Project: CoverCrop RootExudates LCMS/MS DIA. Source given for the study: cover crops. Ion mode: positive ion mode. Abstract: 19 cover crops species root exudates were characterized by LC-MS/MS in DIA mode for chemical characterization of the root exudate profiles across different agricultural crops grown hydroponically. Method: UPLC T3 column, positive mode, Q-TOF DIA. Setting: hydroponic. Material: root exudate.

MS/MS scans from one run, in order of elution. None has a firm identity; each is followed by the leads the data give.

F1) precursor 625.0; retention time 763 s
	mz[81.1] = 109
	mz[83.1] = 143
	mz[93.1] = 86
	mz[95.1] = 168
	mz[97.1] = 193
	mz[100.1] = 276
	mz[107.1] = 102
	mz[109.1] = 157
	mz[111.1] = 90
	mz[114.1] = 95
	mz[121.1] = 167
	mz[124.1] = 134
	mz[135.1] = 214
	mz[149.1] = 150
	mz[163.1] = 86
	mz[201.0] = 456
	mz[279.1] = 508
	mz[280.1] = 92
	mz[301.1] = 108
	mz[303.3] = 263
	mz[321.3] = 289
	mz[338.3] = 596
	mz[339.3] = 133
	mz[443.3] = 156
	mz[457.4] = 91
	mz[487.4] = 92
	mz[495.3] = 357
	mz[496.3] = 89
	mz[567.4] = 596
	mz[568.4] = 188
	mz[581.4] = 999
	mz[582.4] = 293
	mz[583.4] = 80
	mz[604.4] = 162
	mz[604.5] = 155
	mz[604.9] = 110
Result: Reads as siloxane background ion. A better scan would help confirm this. Estimated probability 0.93.

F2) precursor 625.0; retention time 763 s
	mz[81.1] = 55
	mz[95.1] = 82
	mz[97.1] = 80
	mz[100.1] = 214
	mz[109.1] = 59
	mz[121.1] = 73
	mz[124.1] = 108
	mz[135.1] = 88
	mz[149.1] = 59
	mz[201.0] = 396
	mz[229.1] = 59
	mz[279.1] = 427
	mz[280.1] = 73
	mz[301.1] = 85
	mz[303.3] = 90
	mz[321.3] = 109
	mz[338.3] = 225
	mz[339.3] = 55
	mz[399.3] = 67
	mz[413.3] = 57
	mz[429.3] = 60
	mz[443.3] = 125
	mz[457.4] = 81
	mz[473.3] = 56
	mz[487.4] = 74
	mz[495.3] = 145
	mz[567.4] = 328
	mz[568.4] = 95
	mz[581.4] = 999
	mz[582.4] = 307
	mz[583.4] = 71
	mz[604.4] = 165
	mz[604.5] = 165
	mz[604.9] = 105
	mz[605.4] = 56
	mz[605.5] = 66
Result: Reads as siloxane background ion. A better scan would help confirm this. Estimated probability 0.93.

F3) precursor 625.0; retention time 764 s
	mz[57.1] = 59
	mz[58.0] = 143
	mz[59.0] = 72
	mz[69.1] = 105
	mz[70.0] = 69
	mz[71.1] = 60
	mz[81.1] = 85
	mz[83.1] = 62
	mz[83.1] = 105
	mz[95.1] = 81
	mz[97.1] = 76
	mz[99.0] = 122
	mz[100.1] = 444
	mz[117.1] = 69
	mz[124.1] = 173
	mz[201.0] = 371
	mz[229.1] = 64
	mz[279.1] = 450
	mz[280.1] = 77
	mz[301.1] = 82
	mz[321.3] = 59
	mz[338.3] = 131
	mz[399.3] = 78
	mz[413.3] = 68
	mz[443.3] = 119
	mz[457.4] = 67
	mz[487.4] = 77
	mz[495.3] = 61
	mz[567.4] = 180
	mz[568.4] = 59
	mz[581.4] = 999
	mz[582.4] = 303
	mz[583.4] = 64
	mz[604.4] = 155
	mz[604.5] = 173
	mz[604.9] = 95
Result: Reads as siloxane background ion. A better scan would help confirm this. Estimated probability 0.93.

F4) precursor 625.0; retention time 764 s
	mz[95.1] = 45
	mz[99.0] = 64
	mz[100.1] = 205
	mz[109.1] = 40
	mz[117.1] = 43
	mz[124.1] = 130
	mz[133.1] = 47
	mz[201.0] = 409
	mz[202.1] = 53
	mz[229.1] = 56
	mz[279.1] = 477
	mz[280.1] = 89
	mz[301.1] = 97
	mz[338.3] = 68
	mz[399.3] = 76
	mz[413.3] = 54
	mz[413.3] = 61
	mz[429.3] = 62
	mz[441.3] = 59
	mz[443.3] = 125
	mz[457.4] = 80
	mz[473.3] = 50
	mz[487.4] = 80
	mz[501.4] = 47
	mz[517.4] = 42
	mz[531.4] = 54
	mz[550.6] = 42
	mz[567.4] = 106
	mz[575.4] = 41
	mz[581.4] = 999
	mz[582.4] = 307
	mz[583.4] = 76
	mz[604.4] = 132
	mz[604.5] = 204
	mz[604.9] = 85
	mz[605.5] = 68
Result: Reads as siloxane background ion. A better scan would help confirm this. Estimated probability 0.93.

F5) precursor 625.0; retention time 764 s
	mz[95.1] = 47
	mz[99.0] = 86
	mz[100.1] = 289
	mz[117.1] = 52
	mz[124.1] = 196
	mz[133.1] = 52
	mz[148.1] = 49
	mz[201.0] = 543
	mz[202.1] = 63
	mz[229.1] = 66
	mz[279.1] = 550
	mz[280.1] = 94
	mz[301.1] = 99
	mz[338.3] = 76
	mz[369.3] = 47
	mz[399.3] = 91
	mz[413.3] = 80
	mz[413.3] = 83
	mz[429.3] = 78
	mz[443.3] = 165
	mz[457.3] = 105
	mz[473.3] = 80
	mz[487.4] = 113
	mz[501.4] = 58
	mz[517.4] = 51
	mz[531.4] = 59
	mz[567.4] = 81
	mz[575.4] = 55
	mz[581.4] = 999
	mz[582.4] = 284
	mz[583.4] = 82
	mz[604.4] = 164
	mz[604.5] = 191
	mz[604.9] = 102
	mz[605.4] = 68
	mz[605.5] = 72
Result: Reads as siloxane background ion. A better scan would help confirm this. Estimated probability 0.93.

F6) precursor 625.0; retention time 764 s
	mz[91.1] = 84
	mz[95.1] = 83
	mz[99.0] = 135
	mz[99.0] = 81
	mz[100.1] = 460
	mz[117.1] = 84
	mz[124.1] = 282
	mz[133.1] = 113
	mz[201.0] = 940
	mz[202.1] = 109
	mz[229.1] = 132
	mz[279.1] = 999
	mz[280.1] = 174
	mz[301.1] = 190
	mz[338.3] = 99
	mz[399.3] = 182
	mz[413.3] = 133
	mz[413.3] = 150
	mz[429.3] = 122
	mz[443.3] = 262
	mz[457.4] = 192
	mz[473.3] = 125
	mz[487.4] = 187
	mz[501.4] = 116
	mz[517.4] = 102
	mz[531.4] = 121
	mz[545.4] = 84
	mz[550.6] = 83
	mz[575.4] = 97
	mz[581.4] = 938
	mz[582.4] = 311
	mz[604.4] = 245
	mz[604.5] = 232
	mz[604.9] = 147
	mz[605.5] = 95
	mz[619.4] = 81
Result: Reads as siloxane background ion. A better scan would help confirm this. Estimated probability 0.93.

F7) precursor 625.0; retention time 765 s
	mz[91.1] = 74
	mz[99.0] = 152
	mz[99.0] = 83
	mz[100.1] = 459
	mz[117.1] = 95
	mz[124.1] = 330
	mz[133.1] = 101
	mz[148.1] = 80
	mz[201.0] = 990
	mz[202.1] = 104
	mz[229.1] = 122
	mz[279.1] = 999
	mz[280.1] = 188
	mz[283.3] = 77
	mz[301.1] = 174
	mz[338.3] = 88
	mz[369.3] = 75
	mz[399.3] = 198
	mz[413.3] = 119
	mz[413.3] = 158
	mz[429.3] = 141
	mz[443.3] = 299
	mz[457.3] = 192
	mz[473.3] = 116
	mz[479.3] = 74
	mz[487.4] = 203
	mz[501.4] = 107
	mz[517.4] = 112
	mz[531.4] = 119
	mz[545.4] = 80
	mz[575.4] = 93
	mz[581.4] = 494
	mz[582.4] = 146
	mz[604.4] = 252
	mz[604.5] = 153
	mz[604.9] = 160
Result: Reads as siloxane background ion. A better scan would help confirm this. Estimated probability 0.93.

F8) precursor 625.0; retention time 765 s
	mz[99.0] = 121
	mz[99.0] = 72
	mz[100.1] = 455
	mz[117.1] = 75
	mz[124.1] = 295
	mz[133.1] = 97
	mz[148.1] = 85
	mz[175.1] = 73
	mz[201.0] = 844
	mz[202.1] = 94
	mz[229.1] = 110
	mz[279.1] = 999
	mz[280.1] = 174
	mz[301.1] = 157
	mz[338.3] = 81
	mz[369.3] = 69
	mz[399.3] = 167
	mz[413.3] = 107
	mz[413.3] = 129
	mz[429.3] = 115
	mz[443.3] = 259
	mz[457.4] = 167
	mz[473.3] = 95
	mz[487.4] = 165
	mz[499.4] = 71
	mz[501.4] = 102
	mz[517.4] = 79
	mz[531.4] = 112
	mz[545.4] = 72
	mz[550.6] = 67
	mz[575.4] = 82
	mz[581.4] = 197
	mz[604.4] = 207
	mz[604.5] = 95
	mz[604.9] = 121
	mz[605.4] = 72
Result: Reads as siloxane background ion. A better scan would help confirm this. Estimated probability 0.93.

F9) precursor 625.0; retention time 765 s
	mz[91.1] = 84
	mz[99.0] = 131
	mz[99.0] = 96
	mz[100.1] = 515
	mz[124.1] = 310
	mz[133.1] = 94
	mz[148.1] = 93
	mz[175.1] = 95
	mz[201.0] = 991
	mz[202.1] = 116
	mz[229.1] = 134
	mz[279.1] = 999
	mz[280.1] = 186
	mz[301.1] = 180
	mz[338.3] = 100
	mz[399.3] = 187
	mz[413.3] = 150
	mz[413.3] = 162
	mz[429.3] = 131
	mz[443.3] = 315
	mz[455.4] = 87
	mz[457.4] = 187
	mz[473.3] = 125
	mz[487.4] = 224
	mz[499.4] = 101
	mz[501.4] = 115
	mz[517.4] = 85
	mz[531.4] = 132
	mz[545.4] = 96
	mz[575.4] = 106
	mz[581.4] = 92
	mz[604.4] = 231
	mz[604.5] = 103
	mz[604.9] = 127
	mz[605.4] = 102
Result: Reads as siloxane background ion. A better scan would help confirm this. Estimated probability 0.93.

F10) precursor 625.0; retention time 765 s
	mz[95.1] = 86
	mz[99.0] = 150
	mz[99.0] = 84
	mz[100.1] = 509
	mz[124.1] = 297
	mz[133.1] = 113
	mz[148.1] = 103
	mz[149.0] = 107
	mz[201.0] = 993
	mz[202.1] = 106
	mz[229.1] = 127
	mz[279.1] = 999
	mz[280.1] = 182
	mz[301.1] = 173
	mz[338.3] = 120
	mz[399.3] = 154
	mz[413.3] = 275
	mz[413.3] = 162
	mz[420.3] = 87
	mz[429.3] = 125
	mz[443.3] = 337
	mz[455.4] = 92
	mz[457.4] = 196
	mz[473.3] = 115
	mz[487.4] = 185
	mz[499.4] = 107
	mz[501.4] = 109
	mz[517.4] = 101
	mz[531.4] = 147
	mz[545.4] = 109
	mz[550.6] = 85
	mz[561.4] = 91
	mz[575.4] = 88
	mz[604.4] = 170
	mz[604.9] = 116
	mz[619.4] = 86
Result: Reads as siloxane background ion. A better scan would help confirm this. Estimated probability 0.93.

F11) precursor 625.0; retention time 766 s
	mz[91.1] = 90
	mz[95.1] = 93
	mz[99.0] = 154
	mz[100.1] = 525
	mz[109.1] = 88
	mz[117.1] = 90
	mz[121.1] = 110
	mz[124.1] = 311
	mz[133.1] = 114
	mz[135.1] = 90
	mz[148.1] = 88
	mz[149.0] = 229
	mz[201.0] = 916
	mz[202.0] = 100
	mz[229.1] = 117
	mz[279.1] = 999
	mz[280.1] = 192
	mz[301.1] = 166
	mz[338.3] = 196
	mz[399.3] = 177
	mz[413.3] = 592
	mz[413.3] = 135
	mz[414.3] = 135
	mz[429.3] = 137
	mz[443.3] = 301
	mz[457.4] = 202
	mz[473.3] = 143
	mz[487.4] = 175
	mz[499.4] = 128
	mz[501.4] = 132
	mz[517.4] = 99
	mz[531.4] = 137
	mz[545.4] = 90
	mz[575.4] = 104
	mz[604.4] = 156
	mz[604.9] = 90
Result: Reads as siloxane background ion. A better scan would help confirm this. Estimated probability 0.93.

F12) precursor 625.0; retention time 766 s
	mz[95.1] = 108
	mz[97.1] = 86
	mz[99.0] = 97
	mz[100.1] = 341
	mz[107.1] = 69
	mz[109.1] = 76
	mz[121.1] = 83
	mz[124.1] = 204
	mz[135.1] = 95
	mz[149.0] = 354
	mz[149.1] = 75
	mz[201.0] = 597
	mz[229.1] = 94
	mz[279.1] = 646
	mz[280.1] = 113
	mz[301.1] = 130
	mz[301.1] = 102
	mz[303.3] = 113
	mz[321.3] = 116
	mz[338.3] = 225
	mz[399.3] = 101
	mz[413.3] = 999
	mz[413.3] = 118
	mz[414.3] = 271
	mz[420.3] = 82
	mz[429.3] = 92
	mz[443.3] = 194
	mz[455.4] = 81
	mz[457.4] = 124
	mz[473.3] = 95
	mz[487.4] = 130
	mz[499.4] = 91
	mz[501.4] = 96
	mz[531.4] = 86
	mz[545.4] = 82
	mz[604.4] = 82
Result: Reads as siloxane background ion. A better scan would help confirm this. Estimated probability 0.93.

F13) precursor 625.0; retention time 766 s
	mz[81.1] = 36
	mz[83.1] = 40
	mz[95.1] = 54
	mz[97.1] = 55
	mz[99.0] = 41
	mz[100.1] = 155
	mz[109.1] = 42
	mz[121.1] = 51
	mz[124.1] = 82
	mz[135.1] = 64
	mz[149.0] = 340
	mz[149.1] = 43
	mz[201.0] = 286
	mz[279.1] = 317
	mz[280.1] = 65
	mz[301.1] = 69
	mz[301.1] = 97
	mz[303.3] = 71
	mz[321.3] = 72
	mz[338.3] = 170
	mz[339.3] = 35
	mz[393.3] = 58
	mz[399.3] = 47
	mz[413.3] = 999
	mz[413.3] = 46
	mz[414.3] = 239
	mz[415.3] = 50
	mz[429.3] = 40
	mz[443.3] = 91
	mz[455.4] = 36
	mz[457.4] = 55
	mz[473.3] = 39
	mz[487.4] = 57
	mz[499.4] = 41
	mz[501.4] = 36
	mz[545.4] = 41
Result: Reads as siloxane background ion. A better scan would help confirm this. Estimated probability 0.93.

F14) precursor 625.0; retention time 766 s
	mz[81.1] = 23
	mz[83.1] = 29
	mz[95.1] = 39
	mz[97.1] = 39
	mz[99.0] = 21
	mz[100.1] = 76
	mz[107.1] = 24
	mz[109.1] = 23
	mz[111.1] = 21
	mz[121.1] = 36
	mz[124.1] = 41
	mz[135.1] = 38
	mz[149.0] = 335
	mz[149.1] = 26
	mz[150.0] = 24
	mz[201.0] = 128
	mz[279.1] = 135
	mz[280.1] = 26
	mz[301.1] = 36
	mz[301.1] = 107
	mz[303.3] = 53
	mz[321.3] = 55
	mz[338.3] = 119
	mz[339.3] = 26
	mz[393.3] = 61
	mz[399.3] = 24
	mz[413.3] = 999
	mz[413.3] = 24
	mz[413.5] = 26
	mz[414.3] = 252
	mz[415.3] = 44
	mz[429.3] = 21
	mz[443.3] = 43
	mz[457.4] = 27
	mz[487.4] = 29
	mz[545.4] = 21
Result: Reads as siloxane background ion. A better scan would help confirm this. Estimated probability 0.93.

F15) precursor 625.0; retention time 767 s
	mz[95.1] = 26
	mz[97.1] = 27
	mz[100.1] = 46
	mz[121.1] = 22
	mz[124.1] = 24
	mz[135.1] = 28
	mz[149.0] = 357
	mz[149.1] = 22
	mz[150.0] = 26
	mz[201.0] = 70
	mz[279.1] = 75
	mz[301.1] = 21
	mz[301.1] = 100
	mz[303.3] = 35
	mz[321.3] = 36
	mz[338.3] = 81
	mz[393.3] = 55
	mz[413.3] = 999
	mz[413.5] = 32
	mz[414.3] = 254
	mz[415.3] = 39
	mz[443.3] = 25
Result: Reads as siloxane background ion. A better scan would help confirm this. Estimated probability 0.93.

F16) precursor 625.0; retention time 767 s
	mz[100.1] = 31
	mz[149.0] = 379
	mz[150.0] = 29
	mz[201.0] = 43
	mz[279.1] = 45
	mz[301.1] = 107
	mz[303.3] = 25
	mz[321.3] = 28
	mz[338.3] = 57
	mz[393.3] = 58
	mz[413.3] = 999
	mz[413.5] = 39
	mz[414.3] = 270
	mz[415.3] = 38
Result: Reads as siloxane background ion. A better scan would help confirm this. Estimated probability 0.93.
